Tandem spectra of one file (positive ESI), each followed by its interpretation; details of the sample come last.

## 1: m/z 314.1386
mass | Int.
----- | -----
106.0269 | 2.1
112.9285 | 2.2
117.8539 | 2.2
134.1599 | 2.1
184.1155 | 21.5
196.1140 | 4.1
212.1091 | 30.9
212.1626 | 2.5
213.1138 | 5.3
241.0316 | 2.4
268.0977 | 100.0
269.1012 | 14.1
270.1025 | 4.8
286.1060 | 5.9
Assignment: [M+H]+ of C18H19NO4, probably Coumarin 314, CCOC(=O)c1cc2cc3c4c(c2oc1=O)CCCN4CCC3. This ion alone may not settle the call. Confidence 0.77. It comes off at 358 s.
Annotated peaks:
- m/z 268.0977 C16H14NO3+ (C2H6O lost)
- m/z 286.1060 C16H16NO4+ (C2H4 lost)

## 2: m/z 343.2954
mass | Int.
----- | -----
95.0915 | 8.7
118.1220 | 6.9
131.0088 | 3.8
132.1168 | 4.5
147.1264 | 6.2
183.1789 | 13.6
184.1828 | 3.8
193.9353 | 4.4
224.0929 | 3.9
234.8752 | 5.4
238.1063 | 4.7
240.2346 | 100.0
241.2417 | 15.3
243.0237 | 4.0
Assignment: Ion formula C19H39N2O3+; adduct and structure open. This scan alone may not settle the call. Much of the strong signal is not assigned to this ion. It comes off at 331 s.

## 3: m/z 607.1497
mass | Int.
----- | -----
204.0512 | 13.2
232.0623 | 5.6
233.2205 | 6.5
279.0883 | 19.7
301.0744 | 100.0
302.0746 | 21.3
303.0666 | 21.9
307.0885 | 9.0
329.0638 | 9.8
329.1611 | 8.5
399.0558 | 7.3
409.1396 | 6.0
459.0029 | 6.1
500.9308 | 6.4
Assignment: Unknown. It comes off at 205 s.

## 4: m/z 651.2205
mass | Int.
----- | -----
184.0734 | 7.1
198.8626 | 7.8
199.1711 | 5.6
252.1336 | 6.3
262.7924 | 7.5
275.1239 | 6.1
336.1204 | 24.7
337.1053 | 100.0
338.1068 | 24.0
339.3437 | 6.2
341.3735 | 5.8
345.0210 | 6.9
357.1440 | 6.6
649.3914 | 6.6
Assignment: Best ion formula, uncertain: C36H36NaO10+. Confidence 0.58. It comes off at 390 s.
Annotated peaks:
- m/z 336.1204 C17H20O7+•
- m/z 337.1053 C18H18NaO5+
- m/z 345.0210 C14H10NaO9+

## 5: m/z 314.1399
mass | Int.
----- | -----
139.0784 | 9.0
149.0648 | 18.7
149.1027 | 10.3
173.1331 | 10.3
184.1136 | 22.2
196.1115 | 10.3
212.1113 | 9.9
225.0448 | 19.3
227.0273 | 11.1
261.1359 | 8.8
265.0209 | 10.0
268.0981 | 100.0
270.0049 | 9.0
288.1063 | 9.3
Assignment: Best ion formula, uncertain: C18H20NO4+. This scan alone may not settle the call. It comes off at 393 s.

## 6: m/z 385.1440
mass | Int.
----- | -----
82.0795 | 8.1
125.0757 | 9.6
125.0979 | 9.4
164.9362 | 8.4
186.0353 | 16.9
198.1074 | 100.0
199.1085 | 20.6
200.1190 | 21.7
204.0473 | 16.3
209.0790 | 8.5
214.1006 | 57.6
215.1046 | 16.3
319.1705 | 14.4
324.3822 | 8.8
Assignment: Best ion formula, uncertain: C18H21N6O2S+. It comes off at 288 s.

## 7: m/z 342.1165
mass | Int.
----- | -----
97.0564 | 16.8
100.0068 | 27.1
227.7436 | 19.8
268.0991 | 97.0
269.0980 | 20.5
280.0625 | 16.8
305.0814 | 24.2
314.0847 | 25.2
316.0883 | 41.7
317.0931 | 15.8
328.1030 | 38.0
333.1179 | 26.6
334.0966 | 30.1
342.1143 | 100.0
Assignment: Mass differences fit C2H4 to 314.0847. It comes off at 359 s.

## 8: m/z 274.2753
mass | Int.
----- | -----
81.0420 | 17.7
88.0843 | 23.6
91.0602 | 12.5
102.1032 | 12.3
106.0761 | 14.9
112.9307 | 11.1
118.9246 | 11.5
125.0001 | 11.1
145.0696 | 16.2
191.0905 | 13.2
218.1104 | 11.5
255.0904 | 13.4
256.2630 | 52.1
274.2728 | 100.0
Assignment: Ion formula C16H36NO2+; adduct and structure open. This scan alone may not settle the call. Much of the strong signal is not assigned to this ion. It comes off at 338 s.

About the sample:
MS platform: maXis
Preparation in this study: Frozen duodenum extracted with methanol-water (7:3); reverse-phase C18 LC-MS on a Bruker maXis impact HD, electrospray positive mode.
Run details: run type: pooled QC; method: C18 reverse phase, ESI positive, maXis impact HD
Title: GF vs. SPF Mouse Duodenum
MassIVE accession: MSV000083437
